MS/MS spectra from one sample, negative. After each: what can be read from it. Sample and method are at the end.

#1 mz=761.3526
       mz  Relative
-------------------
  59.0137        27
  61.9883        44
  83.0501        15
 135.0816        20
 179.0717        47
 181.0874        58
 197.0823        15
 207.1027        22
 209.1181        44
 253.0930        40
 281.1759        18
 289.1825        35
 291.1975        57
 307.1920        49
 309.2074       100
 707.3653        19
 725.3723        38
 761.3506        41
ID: Fragments with one fitting formula: 135.0816 C9H11O-, 83.0501 C5H7O-, 59.0137 C2H3O2-. Collision energy 27.5.

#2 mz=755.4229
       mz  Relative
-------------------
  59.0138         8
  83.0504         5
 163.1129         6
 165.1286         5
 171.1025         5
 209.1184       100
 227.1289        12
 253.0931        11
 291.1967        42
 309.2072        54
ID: Candidate ion formulas, none certain: C39H63O14-, score 0.84; C40H59N4O10-, score 0.15. Top candidate: [M-H]- of C39H64O14. Assuming C39H63O14-: fragments: 309.2072 C18H29O4-, 291.1967 C18H27O3-, 253.0931 C9H17O8-, 227.1289 C12H19O4-, 209.1184 C12H17O3-, 171.1025 C9H15O3-, 165.1286 C11H17O-, 163.1129 C11H15O-, 83.0504 C5H7O-, 59.0138 C2H3O2-. Collision energy 27.5.

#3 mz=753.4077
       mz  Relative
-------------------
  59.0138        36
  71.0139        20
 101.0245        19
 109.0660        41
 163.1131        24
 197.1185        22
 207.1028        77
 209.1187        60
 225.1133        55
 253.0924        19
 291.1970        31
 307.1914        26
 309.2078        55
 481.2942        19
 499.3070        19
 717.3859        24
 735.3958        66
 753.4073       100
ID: C39H61O14-; most likely C39H62O14 as [M-H]-. No structure assigned. Collision energy 27.5.
Fragment ions: m/z 59.0138 C2H3O2-; m/z 71.0139 C3H3O2-; m/z 101.0245 C4H5O3-; m/z 109.0660 C7H9O-; m/z 163.1131 C11H15O-; m/z 197.1185 C11H17O3-; m/z 207.1028 C12H15O3-; m/z 209.1187 C12H17O3-; m/z 225.1133 C12H17O4-; m/z 253.0924 C9H17O8-; m/z 291.1970 C18H27O3-; m/z 307.1914 C18H27O4-; m/z 309.2078 C18H29O4-; m/z 499.3070 C30H43O6-; m/z 717.3859 C39H57O12- loss of 2 H2O; m/z 735.3958 C39H59O13- loss of H2O; m/z 753.4073 C39H61O14- precursor

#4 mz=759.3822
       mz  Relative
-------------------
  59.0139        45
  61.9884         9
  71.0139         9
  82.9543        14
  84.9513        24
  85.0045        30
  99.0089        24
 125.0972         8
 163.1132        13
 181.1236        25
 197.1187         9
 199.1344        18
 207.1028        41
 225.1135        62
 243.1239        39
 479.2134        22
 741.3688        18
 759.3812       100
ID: Fragments with one fitting formula: 163.1132 C11H15O-, 125.0972 C8H13O-, 99.0089 C4H3O3-, 71.0139 C3H3O2-, 59.0139 C2H3O2-. Collision energy 27.5.

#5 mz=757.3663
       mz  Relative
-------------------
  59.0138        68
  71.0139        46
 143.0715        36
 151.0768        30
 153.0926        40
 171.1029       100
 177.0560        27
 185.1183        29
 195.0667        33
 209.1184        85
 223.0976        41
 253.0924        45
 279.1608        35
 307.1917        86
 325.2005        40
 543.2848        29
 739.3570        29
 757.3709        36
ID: Neutral losses: H2O to 739.3570. Fragments with one fitting formula: 171.1029 C9H15O3-, 153.0926 C9H13O2-, 143.0715 C7H11O3-, 71.0139 C3H3O2-, 59.0138 C2H3O2-. Candidate ion formulas, none certain: C38H53N4O12-, score 0.17. Collision energy 27.5.

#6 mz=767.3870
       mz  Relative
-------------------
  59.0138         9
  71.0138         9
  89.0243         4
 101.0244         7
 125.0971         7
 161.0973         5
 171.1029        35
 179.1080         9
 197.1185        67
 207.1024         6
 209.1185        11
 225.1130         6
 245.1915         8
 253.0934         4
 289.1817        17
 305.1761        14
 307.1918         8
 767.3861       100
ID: Fragments with one fitting formula: 171.1029 C9H15O3-, 125.0971 C8H13O-, 101.0244 C4H5O3-, 89.0243 C3H5O3-, 71.0138 C3H3O2-, 59.0138 C2H3O2-. Collision energy 27.5.

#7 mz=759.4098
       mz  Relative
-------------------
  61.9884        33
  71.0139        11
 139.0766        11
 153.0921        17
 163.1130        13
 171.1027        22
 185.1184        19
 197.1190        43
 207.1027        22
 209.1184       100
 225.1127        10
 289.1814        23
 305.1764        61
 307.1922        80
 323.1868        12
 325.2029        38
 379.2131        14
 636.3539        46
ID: Fragments with one fitting formula: 163.1130 C11H15O-, 71.0139 C3H3O2-. Collision energy 27.5.

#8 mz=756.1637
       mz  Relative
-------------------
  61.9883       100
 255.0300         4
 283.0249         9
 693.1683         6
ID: Candidate ion formulas, none certain: C31H34NO21-, score 0.45. Collision energy 27.5.

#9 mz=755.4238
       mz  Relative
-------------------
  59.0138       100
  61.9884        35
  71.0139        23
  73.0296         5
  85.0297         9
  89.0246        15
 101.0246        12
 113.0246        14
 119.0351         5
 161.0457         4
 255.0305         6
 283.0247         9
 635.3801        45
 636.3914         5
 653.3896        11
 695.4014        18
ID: Best ion formula, uncertain: C39H63O14-. Collision energy 27.5.
Fragment ions: m/z 59.0138 C2H3O2-; m/z 71.0139 C3H3O2-; m/z 73.0296 C3H5O2-; m/z 85.0297 C4H5O2-; m/z 89.0246 C3H5O3-; m/z 101.0246 C4H5O3-; m/z 113.0246 C5H5O3-; m/z 119.0351 C4H7O4-; m/z 161.0457 C6H9O5-; m/z 635.3801 C35H55O10-; m/z 653.3896 C35H57O11-; m/z 695.4014 C37H59O12- loss of C2H4O2

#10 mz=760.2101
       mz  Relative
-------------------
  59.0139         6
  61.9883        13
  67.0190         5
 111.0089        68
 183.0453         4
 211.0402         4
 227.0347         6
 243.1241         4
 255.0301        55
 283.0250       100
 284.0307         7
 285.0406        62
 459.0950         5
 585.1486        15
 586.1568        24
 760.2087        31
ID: Fragments with one fitting formula: 111.0089 C5H3O3-, 59.0139 C2H3O2-. Collision energy 27.5.

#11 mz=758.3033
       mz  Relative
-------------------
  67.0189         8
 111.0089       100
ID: Candidate ion formulas, none certain: C38H48NO15-, score 0.56. Top candidate: [M-H]- of C38H49NO15. Assuming C38H48NO15-: peaks explained: 111.0089 C5H3O3-, 67.0189 C4H3O-. Collision energy 27.5.

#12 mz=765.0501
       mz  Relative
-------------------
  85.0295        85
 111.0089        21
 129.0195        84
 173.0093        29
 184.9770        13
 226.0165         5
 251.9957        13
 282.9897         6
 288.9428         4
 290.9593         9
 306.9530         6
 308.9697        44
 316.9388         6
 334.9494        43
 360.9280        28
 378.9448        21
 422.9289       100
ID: Fragments with one fitting formula: 129.0195 C5H5O4-, 111.0089 C5H3O3-, 85.0295 C4H5O2-. Collision energy 27.5.

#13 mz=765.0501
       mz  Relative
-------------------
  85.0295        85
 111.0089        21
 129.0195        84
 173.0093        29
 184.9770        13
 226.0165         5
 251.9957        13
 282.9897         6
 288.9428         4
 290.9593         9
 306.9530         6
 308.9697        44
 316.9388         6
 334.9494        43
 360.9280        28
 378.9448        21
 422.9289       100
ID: Fragments with one fitting formula: 129.0195 C5H5O4-, 111.0089 C5H3O3-, 85.0295 C4H5O2-. Collision energy 27.5.

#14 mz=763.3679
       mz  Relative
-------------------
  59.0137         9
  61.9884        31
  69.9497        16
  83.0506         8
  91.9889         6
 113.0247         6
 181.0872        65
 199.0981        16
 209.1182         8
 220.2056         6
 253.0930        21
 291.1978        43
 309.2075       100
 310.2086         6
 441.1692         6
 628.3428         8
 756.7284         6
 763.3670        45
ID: Fragments with one fitting formula: 113.0247 C5H5O3-, 83.0506 C5H7O-, 59.0137 C2H3O2-. Collision energy 27.5.

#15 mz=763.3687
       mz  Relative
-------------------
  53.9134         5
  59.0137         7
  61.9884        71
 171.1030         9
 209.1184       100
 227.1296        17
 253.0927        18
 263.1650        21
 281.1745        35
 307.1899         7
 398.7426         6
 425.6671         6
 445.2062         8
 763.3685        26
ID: Fragments with one fitting formula: 171.1030 C9H15O3-, 59.0137 C2H3O2-. Collision energy 27.5.

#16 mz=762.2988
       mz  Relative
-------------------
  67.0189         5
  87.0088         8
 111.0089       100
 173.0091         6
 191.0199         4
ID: Fragments with one fitting formula: 111.0089 C5H3O3-, 87.0088 C3H3O3-. Collision energy 27.5.

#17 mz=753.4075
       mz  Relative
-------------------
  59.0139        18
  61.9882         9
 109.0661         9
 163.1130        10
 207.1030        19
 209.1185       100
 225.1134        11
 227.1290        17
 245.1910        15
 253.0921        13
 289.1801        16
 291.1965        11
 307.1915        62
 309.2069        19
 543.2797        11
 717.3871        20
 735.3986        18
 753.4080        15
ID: C39H61O14-; most likely C39H62O14 as [M-H]-. No structure assigned. Collision energy 27.5.
Fragment ions: m/z 59.0139 C2H3O2-; m/z 109.0661 C7H9O-; m/z 163.1130 C11H15O-; m/z 207.1030 C12H15O3-; m/z 209.1185 C12H17O3-; m/z 225.1134 C12H17O4-; m/z 227.1290 C12H19O4-; m/z 245.1910 C17H25O-; m/z 253.0921 C9H17O8-; m/z 289.1801 C18H25O3-; m/z 291.1965 C18H27O3-; m/z 307.1915 C18H27O4-; m/z 309.2069 C18H29O4-; m/z 543.2797 C27H43O11-; m/z 717.3871 C39H57O12- loss of 2 H2O; m/z 735.3986 C39H59O13- loss of H2O; m/z 753.4080 C39H61O14- precursor

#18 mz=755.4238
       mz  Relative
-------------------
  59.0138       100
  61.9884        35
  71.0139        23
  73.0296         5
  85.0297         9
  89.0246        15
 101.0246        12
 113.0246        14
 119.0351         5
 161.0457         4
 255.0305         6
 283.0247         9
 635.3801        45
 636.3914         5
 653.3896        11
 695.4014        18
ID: Best ion formula, uncertain: C39H63O14-. Collision energy 27.5.
Fragment ions: m/z 59.0138 C2H3O2-; m/z 71.0139 C3H3O2-; m/z 73.0296 C3H5O2-; m/z 85.0297 C4H5O2-; m/z 89.0246 C3H5O3-; m/z 101.0246 C4H5O3-; m/z 113.0246 C5H5O3-; m/z 119.0351 C4H7O4-; m/z 161.0457 C6H9O5-; m/z 635.3801 C35H55O10-; m/z 653.3896 C35H57O11-; m/z 695.4014 C37H59O12- loss of C2H4O2

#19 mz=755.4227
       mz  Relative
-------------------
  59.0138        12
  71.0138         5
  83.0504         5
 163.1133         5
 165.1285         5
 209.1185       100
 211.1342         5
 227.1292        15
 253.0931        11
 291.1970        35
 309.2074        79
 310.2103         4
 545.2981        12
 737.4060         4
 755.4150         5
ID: Candidate ion formulas, none certain: C39H63O14-, score 0.78. Assuming C39H63O14-: fragments: 545.2981 C27H45O11-, 309.2074 C18H29O4-, 291.1970 C18H27O3-, 253.0931 C9H17O8-, 227.1292 C12H19O4-, 211.1342 C12H19O3-, 209.1185 C12H17O3-, 165.1285 C11H17O-, 163.1133 C11H15O-, 83.0504 C5H7O-, 71.0138 C3H3O2-, 59.0138 C2H3O2-. Collision energy 27.5.

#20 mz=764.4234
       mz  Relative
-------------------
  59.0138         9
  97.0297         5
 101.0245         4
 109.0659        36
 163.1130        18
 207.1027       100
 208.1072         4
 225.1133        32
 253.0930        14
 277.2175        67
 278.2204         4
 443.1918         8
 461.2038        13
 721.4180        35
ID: Neutral losses: HNCO to 721.4180. Fragments with one fitting formula: 163.1130 C11H15O-, 109.0659 C7H9O-, 59.0138 C2H3O2-. Collision energy 27.5.

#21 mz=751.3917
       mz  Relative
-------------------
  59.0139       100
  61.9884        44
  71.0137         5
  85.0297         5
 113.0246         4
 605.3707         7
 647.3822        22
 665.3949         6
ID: Best ion formula, uncertain: C39H59O14-. Collision energy 27.5.
Fragment ions: m/z 59.0139 C2H3O2-; m/z 71.0137 C3H3O2-; m/z 85.0297 C4H5O2-; m/z 113.0246 C5H5O3-; m/z 605.3707 C34H53O9-; m/z 647.3822 C36H55O10-

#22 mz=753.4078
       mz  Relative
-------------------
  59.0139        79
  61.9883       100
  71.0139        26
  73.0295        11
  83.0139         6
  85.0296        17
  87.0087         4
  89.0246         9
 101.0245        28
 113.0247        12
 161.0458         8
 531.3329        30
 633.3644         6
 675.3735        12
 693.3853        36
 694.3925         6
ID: Best ion formula, uncertain: C39H61O14-. Collision energy 27.5.
Fragment ions: m/z 59.0139 C2H3O2-; m/z 71.0139 C3H3O2-; m/z 73.0295 C3H5O2-; m/z 83.0139 C4H3O2-; m/z 85.0296 C4H5O2-; m/z 87.0087 C3H3O3-; m/z 89.0246 C3H5O3-; m/z 101.0245 C4H5O3-; m/z 113.0247 C5H5O3-; m/z 161.0458 C6H9O5-; m/z 531.3329 C31H47O7-; m/z 633.3644 C35H53O10-; m/z 675.3735 C37H55O11- loss of C2H6O3; m/z 693.3853 C37H57O12- loss of C2H4O2

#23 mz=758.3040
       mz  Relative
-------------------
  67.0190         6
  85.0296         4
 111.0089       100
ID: Fragments with one fitting formula: 111.0089 C5H3O3-, 67.0190 C4H3O-. Candidate ion formulas, none certain: C38H48NO15-, score 0.31. Collision energy 27.5.

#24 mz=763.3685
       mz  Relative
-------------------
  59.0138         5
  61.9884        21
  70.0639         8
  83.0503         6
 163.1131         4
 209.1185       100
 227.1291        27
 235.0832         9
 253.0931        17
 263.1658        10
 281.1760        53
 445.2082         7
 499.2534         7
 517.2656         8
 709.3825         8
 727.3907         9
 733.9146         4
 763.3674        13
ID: Fragments with one fitting formula: 83.0503 C5H7O-, 59.0138 C2H3O2-. Collision energy 27.5.

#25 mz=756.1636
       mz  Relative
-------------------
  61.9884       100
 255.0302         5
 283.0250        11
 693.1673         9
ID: Candidate ion formulas, none certain: C31H34NO21-, score 0.56. Collision energy 27.5.

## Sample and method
Organism listed for the study: Aconitum carmichaelii
Instrument: Q Exactive
Data set: Reference metabolome of Aconitum carmichaelii, several tissues, redundant spectra removed
